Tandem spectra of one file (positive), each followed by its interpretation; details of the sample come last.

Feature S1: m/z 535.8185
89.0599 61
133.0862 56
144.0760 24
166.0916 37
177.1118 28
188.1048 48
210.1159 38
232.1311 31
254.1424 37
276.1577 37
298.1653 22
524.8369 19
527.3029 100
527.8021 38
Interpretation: Low-mass fragments fit 133.0862 C6H13O3+, 89.0599 C4H9O2+. Commonly read as 133.0862 (polyethylene glycol unit), 89.0599 (polyethylene glycol unit), though other structures fit. No formula scored well. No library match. Retention time: 3.3 min.

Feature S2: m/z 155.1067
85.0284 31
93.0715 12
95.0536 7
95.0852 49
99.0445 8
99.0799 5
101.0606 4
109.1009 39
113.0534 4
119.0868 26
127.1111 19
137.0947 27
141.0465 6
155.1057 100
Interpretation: Ion C9H15O2+, likely [M+H]+ of C9H14O2; structure open. This scan alone may not settle the call. Confidence 0.92. Retention time: 3.5 min.
Fragment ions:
- 85.0284 C4H5O2+ (C5H10 lost)
- 95.0852 C7H11+ (C2H4O2 lost)
- 99.0445 C5H7O2+ (C4H8 lost)
- 99.0799 C6H11O+ (C3H4O lost)
- 101.0606 C5H9O2+ (C4H6 lost)
- 109.1009 C8H13+ (CH2O2 lost)
- 127.1111 C8H15O+ (CO lost)
- 155.1057 C9H15O2+ (precursor)
Possible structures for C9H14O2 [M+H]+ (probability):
- Octahydrocoumarin, trans-(-)-, O=C1CCC2CCCCC2O1: 30%
- 5-pent-1-enyloxolan-2-one, CCCC=CC1CCC(=O)O1: 16%
- 5-(3-methylbut-1-enyl)oxolan-2-one, CC(C)C=CC1CCC(=O)O1: 4%
- 5-(2,2-dimethylcyclopropyl)oxolan-2-one, CC1(C)CC1C1CCC(=O)O1: 3%
- not listed: 47%

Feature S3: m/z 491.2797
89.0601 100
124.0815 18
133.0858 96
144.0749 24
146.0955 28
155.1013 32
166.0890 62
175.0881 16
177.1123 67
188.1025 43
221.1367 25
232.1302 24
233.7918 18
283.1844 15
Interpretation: Low-mass fragments fit 89.0601 C4H9O2+. Commonly read as 89.0601 (polyethylene glycol unit), though other structures fit. No formula scored well. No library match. Retention time: 3.6 min.

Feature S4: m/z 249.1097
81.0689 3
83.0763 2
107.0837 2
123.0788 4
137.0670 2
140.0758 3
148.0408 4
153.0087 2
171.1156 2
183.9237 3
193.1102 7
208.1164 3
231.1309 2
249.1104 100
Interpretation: Ion formula probably C12H18NaO4+. This scan alone may not settle the call. Retention time: 3.5 min.

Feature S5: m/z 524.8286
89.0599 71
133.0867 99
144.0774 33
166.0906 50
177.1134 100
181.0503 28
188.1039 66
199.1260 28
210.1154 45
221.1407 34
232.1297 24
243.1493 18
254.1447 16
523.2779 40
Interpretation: Low-mass fragments fit 133.0867 C6H13O3+, 89.0599 C4H9O2+. Commonly read as 133.0867 (polyethylene glycol unit), 89.0599 (polyethylene glycol unit), though other structures fit. No formula scored well. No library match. Retention time: 3.3 min.

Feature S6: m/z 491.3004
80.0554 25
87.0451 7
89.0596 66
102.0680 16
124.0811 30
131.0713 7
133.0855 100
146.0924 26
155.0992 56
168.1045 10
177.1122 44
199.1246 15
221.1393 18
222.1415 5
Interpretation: Ion formula probably C28H43O7+. This scan alone may not settle the call. Confidence 0.89. Retention time: 3.7 min.
Fragment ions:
- 131.0713 C6H11O3+

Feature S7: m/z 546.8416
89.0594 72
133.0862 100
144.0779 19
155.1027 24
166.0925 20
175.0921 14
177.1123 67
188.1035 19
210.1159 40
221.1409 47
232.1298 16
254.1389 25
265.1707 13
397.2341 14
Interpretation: Low-mass fragments fit 133.0862 C6H13O3+, 89.0594 C4H9O2+. Commonly read as 133.0862 (polyethylene glycol unit), 89.0594 (polyethylene glycol unit), though other structures fit. No formula scored well. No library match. Retention time: 3.4 min.

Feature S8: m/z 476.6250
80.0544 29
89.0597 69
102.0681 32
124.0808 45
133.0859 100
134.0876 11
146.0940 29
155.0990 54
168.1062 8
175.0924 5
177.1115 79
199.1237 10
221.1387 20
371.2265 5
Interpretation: Low-mass fragments fit 133.0859 C6H13O3+, 89.0597 C4H9O2+. Commonly read as 133.0859 (polyethylene glycol unit), 89.0597 (polyethylene glycol unit), though other structures fit. No formula scored well. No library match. Retention time: 3.6 min.

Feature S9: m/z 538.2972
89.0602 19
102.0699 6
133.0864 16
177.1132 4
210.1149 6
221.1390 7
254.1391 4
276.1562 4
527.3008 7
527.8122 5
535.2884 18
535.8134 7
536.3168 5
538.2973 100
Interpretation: Ion formula probably C26H45NNaO9+. Another ion of the same compound would help confirm this. Retention time: 3.4 min.

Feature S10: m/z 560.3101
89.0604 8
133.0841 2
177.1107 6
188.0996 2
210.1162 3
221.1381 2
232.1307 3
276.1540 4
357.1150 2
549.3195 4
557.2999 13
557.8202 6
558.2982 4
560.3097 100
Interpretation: Low-mass fragments fit 89.0604 C4H9O2+. Commonly read as 89.0604 (polyethylene glycol unit), though other structures fit. No formula scored well. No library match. Retention time: 3.4 min.

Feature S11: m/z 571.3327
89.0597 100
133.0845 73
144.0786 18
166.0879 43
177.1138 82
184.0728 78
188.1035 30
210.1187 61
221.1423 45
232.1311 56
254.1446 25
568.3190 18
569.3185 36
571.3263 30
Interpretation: Low-mass fragments fit 89.0597 C4H9O2+. Commonly read as 89.0597 (polyethylene glycol unit), though other structures fit. No formula scored well. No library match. Retention time: 3.4 min.

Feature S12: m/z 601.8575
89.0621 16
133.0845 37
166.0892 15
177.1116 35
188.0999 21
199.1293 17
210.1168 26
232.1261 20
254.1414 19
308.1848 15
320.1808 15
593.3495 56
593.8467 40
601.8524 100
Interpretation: No formula scored well. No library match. Retention time: 3.5 min.

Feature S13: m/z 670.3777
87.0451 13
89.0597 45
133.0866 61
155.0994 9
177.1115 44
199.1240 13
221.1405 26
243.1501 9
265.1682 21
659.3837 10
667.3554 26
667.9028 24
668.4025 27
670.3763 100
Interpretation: Ion formula probably C32H57NNaO12+. Another ion of the same compound would help confirm this. Confidence 0.75. Retention time: 3.6 min.
Fragment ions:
- 87.0451 C4H7O2+
- 89.0597 C4H9O2+
- 133.0866 C6H13O3+
- 177.1115 C8H17O4+
- 221.1405 C13H19NO2+•
- 265.1682 C15H23NO3+•
- 670.3763 C32H57NNaO12+ (precursor)

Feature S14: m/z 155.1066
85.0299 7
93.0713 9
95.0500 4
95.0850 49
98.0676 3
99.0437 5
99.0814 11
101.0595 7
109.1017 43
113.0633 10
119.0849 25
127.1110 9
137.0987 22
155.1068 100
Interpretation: Ion C9H15O2+, likely [M+H]+ of C9H14O2; structure open. Class: Lactones. This scan alone may not settle the call. Confidence 0.92. Retention time: 3.4 min.
Fragment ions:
- 95.0500 C6H7O+ (C3H8O lost)
- 95.0850 C7H11+ (C2H4O2 lost)
- 99.0437 C5H7O2+ (C4H8 lost)
- 99.0814 C6H11O+ (C3H4O lost)
- 101.0595 C5H9O2+ (C4H6 lost)
- 109.1017 C8H13+ (CH2O2 lost)
- 119.0849 C9H11+ (2 H2O lost)
- 127.1110 C8H15O+ (CO lost)
- 155.1068 C9H15O2+ (precursor)
Possible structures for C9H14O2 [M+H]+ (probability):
- Octahydrocoumarin, trans-(-)-, O=C1CCC2CCCCC2O1: 30%
- 5-pent-1-enyloxolan-2-one, CCCC=CC1CCC(=O)O1: 16%
- 5-(3-methylbut-1-enyl)oxolan-2-one, CC(C)C=CC1CCC(=O)O1: 4%
- 5-(2,2-dimethylcyclopropyl)oxolan-2-one, CC1(C)CC1C1CCC(=O)O1: 3%
- not listed: 47%

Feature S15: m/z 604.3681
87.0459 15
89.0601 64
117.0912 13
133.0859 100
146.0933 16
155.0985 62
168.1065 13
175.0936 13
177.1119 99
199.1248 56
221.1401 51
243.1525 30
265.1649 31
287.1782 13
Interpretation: Ion formula C30H54NO11+; adduct and structure open. This scan alone may not settle the call. Confidence 0.90. Retention time: 3.5 min.
Fragment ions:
- 89.0601 C4H9O2+
- 117.0912 C6H13O2+
- 133.0859 C6H13O3+
- 177.1119 C8H17O4+
- 265.1649 C12H25O6+

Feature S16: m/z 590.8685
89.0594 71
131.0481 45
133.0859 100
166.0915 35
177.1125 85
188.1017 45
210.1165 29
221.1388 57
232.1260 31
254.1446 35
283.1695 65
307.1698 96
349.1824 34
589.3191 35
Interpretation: Low-mass fragments fit 133.0859 C6H13O3+, 89.0594 C4H9O2+. Commonly read as 133.0859 (polyethylene glycol unit), 89.0594 (polyethylene glycol unit), though other structures fit. No formula scored well. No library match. Retention time: 3.5 min.

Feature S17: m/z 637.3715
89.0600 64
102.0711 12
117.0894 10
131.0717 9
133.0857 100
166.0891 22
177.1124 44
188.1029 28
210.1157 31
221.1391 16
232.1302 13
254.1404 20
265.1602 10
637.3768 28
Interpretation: Low-mass fragments fit 89.0600 C4H9O2+. Commonly read as 89.0600 (polyethylene glycol unit), though other structures fit. No formula scored well. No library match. Retention time: 3.5 min.

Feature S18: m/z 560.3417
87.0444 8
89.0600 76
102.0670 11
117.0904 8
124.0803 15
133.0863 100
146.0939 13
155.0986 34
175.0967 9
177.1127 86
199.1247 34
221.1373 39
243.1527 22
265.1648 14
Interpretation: Ion formula probably C28H50NO10+. This scan alone may not settle the call. Confidence 0.86. Retention time: 3.4 min.
Fragment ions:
- 87.0444 C4H7O2+
- 89.0600 C4H9O2+
- 117.0904 C6H13O2+
- 133.0863 C6H13O3+
- 175.0967 C8H15O4+
- 177.1127 C8H17O4+
- 265.1648 C12H25O6+

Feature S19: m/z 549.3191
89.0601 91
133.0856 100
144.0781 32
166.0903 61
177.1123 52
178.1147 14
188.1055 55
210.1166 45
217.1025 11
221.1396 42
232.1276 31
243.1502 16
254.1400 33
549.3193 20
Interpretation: Low-mass fragments fit 89.0601 C4H9O2+. Commonly read as 89.0601 (polyethylene glycol unit), though other structures fit. No formula scored well. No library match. Retention time: 3.4 min.

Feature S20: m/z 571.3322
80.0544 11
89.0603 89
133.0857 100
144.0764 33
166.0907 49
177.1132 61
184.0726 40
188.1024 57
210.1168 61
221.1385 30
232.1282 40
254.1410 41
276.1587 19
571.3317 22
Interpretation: Low-mass fragments fit 144.0764 C5H10N3O2+, 89.0603 C4H9O2+. Commonly read as 89.0603 (polyethylene glycol unit), though other structures fit. No formula scored well. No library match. Retention time: 3.4 min.

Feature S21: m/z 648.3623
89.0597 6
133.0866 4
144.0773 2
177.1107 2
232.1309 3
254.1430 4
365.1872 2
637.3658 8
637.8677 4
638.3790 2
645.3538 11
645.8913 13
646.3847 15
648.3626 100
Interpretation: Low-mass fragments fit 133.0866 C6H13O3+, 89.0597 C4H9O2+. Commonly read as 133.0866 (polyethylene glycol unit), 89.0597 (polyethylene glycol unit), though other structures fit. No formula scored well. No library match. Retention time: 3.5 min.

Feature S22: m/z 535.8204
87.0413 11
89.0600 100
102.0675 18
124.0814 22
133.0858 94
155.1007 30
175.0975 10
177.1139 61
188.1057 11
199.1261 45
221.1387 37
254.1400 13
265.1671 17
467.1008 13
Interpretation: Low-mass fragments fit 89.0600 C4H9O2+. Commonly read as 89.0600 (polyethylene glycol unit), though other structures fit. No formula scored well. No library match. Retention time: 3.4 min.

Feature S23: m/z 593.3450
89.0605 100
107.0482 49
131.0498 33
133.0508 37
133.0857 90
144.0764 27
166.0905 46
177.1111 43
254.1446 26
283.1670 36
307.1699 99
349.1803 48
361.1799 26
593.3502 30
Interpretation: Low-mass fragments fit 144.0764 C5H10N3O2+. No formula scored well. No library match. Retention time: 3.5 min.

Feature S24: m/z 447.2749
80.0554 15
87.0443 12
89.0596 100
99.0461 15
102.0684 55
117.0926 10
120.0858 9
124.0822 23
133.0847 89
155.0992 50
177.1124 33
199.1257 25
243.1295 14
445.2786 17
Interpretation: Ion formula probably C26H39O6+. This scan alone may not settle the call. Retention time: 3.6 min.

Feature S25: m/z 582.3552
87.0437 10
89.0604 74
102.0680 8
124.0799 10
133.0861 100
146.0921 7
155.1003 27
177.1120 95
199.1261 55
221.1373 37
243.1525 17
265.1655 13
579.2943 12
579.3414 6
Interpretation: Low-mass fragments fit 146.0921 C5H12N3O2+, 133.0861 C6H13O3+, 89.0604 C4H9O2+, 87.0437 C4H7O2+. Commonly read as 133.0861 (polyethylene glycol unit), 89.0604 (polyethylene glycol unit), though other structures fit. No formula scored well. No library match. Retention time: 3.5 min.

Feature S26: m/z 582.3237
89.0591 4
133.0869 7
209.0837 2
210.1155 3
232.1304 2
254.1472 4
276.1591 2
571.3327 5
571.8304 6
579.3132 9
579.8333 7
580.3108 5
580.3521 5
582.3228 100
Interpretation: Ion formula probably C28H49NNaO10+. Another ion of the same compound would help confirm this. Retention time: 3.4 min.

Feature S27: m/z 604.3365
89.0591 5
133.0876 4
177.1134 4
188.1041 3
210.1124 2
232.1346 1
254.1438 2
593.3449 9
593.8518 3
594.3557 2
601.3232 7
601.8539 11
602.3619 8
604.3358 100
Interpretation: Low-mass fragments fit 89.0591 C4H9O2+. Commonly read as 89.0591 (polyethylene glycol unit), though other structures fit. No formula scored well. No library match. Retention time: 3.5 min.

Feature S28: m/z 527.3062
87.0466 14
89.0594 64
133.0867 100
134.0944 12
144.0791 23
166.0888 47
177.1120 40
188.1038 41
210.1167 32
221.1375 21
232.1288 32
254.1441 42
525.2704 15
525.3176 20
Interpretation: Ion formula probably C24H47O12+. This scan alone may not settle the call. Confidence 0.78. Retention time: 3.3 min.
Fragment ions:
- 89.0594 C4H9O2+
- 133.0867 C6H13O3+
- 177.1120 C8H17O4+
- 221.1375 C10H21O5+

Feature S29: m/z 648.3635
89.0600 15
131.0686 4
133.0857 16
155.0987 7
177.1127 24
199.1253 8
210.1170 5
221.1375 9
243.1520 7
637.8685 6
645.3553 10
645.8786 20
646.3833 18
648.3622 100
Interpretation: Low-mass fragments fit 89.0600 C4H9O2+. Commonly read as 89.0600 (polyethylene glycol unit), though other structures fit. No formula scored well. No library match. Retention time: 3.5 min.
